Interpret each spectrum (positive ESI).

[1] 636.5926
[283.263] 14 (C18H35O2+); [309.280] 14 (C20H37O2+); [634.565] 1; [636.590] 100 (C40H78NO4+ (precursor))
ID: Ion C40H78NO4+, likely [M]+ of C40H78NO4; structure open. Likely class: Fatty Acyls. (p = 0.84). Retention 387 s.
Chance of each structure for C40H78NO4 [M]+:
0.21 CCCCCCCCC=CCCCCCCCC(=O)OCC[N+](C)(C)CCOC(=O)CCCCCCCCCCCCCCC (in silico)
0.79 none of these

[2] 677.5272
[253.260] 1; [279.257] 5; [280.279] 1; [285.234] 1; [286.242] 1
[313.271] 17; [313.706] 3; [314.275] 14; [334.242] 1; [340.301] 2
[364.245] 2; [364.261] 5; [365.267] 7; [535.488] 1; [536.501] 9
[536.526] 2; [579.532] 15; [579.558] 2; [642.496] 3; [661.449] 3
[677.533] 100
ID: Tentative composition C37H75NO7P+. What was isolated is the M+1 isotope of that ion. (p = 0.52). Retention 426 s.

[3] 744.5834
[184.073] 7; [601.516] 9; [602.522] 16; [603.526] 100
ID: Tentative composition C42H81NO7P+. What was isolated is the M+2 isotope of that ion. (p = 0.56). Retention 393 s.

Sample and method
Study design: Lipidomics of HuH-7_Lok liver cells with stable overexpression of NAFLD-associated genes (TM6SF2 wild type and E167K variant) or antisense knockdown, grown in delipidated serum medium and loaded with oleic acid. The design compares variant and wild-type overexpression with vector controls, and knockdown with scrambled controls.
Sample: run type: pooled QC; method: positive mode QTOF
Data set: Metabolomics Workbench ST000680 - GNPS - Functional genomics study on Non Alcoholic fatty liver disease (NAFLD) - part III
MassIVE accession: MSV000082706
